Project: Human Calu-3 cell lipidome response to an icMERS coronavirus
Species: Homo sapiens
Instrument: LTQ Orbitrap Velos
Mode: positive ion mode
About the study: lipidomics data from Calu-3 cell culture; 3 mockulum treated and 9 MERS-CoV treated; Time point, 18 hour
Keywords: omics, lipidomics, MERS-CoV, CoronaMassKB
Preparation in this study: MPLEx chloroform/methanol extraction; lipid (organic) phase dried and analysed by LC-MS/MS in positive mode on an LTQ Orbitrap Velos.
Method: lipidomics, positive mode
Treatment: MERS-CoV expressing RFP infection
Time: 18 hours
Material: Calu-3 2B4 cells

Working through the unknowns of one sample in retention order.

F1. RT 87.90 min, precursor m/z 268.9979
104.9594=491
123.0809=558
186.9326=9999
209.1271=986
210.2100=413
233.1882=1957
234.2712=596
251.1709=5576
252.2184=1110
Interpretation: Likely salt cluster ion: C6H9O6Na4+. This scan alone may not settle the call.

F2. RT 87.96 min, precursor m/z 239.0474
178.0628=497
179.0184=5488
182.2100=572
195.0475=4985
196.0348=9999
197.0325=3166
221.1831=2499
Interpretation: Likely inorganic or metal-containing ion. This scan alone may not settle the call.

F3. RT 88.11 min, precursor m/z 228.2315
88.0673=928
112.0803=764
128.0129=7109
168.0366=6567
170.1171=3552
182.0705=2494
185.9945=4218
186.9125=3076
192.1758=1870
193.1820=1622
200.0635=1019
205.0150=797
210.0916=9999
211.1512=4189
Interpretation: Best ion formula, uncertain: C14H30NO+. Much of the strong signal is not assigned to this ion.

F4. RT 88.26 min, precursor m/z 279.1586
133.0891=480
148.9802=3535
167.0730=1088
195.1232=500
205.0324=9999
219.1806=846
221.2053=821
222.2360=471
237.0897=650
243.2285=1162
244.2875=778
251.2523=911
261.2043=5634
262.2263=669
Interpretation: Best ion formula, uncertain: C16H23O4+. This scan alone may not settle the call. Much of the strong signal is not assigned to this ion.

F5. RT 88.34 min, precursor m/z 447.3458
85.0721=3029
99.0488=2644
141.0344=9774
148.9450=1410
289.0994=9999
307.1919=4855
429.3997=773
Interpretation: Best ion formula, uncertain: C28H47O4+. Much of the strong signal is not assigned to this ion.

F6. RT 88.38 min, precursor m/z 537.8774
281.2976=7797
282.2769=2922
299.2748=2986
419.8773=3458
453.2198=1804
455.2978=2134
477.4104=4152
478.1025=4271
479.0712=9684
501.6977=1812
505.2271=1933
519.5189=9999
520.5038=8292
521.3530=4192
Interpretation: Likely inorganic or metal-containing ion. This scan alone may not settle the call.

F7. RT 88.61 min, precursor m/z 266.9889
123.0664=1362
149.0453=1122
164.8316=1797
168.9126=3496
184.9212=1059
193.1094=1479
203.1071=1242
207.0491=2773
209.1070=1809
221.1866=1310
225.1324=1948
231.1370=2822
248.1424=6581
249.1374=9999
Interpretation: Likely inorganic or metal-containing ion. This scan alone may not settle the call.

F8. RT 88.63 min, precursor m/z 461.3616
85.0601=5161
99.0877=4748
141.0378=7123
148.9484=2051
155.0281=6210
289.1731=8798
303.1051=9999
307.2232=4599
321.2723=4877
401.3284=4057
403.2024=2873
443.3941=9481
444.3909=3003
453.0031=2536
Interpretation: Best ion formula, uncertain: C29H49O4+. This scan alone may not settle the call. Much of the strong signal is not assigned to this ion.

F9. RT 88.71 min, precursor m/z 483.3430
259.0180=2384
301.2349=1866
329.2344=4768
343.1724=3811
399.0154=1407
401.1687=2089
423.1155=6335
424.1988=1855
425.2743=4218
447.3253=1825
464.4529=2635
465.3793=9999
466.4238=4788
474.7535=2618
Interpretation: Best ion formula, uncertain: C29H48NaO4+. Another ion of the same compound would help confirm this.

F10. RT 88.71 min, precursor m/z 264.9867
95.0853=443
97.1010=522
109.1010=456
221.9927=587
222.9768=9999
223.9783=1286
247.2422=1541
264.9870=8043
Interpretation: Losses from the precursor: C2H2O to 222.9768.

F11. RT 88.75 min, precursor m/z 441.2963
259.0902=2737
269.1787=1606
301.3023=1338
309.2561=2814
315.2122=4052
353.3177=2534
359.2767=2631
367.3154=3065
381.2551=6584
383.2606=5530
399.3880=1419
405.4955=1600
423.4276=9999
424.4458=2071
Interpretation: Best ion formula, uncertain: C28H41O4+. This scan alone may not settle the call. Much of the strong signal is not assigned to this ion.

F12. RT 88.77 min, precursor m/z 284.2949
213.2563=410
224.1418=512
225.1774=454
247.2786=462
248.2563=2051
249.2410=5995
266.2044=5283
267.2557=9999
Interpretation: Best ion formula, uncertain: C18H38NO+. This scan alone may not settle the call. Much of the strong signal is not assigned to this ion.

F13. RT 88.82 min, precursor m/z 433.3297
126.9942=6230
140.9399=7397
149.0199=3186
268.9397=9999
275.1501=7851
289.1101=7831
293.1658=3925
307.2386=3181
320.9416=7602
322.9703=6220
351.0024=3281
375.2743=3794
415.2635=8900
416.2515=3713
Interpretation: Best ion formula, uncertain: C27H45O4+. This scan alone may not settle the call. Much of the strong signal is not assigned to this ion.

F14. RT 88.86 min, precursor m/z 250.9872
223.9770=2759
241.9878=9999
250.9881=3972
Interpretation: Likely inorganic or metal-containing ion.

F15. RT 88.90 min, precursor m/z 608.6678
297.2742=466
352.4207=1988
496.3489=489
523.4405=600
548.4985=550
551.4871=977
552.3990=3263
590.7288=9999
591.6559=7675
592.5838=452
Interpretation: Likely inorganic or metal-containing ion.

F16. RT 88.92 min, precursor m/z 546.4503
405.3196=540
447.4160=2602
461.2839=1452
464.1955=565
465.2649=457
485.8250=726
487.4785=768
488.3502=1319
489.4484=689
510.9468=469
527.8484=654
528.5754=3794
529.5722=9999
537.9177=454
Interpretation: Best ion formula, uncertain: C34H60NO4+. This scan alone may not settle the call. Much of the strong signal is not assigned to this ion.

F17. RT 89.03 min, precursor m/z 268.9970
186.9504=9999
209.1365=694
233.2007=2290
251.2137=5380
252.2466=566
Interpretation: Likely salt cluster ion: C6H9O6Na4+. This scan alone may not settle the call.

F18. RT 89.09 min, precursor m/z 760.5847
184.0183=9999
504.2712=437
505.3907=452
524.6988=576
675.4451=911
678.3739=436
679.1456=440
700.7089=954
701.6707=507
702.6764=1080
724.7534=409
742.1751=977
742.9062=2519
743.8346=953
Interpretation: Best ion formula, uncertain: C42H83NO8P+. This scan alone may not settle the call. Much of the strong signal is not assigned to this ion.

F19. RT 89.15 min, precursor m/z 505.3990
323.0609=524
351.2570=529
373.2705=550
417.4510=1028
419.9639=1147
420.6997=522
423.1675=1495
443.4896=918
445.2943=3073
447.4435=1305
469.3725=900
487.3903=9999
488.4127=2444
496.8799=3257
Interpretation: Best ion formula, uncertain: C30H53N2O4+.

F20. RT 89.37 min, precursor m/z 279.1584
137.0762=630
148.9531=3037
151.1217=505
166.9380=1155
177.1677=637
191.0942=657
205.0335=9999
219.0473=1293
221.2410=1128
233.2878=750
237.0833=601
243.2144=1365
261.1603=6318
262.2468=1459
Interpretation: Composition C16H23O4+; not identified further. This scan alone may not settle the call. Much of the strong signal is not assigned to this ion.

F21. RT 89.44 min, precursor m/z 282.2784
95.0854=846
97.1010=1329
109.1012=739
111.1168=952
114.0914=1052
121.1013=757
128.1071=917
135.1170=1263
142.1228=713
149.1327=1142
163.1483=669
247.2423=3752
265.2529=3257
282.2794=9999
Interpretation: A weak lead: FA 18:1 amide, C18H35NO, [M+H]+.
Assigned peaks: 95.0854 C7H11+ loss of C11H25NO | 97.1010 C7H13+ loss of C11H23NO | 109.1012 C8H13+ loss of C10H23NO | 111.1168 C8H15+ loss of C10H21NO | 114.0914 C6H12NO+ loss of C12H24 | 121.1013 C9H13+ loss of C9H23NO | 128.1071 C7H14NO+ loss of C11H22 | 135.1170 C10H15+ loss of C8H21NO | 142.1228 C8H16NO+ loss of C10H20 | 149.1327 C11H17+ loss of C7H19NO | 247.2423 C18H31+ loss of H2O + NH3 | 265.2529 C18H33O+ loss of NH3 | 282.2794 C18H36NO+ (precursor)

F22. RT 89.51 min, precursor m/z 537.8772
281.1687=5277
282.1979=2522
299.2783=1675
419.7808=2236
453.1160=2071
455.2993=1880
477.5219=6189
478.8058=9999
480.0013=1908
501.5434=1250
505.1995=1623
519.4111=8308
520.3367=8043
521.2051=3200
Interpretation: Likely inorganic or metal-containing ion. This scan alone may not settle the call.

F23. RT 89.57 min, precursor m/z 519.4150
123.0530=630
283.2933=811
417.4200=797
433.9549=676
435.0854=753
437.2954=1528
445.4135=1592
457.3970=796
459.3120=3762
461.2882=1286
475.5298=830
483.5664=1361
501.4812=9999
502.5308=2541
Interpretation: Best ion formula, uncertain: C31H55N2O4+. This scan alone may not settle the call. Much of the strong signal is not assigned to this ion.

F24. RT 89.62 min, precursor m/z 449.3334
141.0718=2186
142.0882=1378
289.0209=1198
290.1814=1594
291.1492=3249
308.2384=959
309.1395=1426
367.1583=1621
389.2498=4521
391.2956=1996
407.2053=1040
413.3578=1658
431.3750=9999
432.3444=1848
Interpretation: Best ion formula, uncertain: C26H45N2O4+. This scan alone may not settle the call. Much of the strong signal is not assigned to this ion.

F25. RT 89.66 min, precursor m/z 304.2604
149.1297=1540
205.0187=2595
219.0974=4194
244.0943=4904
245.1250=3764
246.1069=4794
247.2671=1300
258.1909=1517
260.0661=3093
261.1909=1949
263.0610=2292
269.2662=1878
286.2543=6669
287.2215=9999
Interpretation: Best ion formula, uncertain: C18H35NNaO+. Another ion of the same compound would help confirm this. Much of the strong signal is not assigned to this ion.

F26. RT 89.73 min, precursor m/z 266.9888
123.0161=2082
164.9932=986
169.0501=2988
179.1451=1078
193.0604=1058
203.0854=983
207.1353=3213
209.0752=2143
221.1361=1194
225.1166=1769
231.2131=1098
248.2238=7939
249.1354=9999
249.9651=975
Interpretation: Likely inorganic or metal-containing ion. This scan alone may not settle the call.

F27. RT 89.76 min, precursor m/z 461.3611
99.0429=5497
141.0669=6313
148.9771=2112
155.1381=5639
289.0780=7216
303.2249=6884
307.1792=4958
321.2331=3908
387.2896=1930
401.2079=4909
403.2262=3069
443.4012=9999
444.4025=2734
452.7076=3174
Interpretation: Best ion formula, uncertain: C29H49O4+. This scan alone may not settle the call. Much of the strong signal is not assigned to this ion.

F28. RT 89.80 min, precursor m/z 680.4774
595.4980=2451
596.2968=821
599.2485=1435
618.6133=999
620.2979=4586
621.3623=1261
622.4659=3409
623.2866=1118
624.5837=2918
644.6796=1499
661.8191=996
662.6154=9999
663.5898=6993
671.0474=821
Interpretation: Best ion formula, uncertain: C42H67NO4P+. Another ion of the same compound would help confirm this. Much of the strong signal is not assigned to this ion.

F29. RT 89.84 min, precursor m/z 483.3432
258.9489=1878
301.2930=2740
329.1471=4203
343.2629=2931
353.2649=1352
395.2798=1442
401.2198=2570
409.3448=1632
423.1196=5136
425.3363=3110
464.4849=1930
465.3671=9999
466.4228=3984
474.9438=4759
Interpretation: Best ion formula, uncertain: C29H48NaO4+. This scan alone may not settle the call.
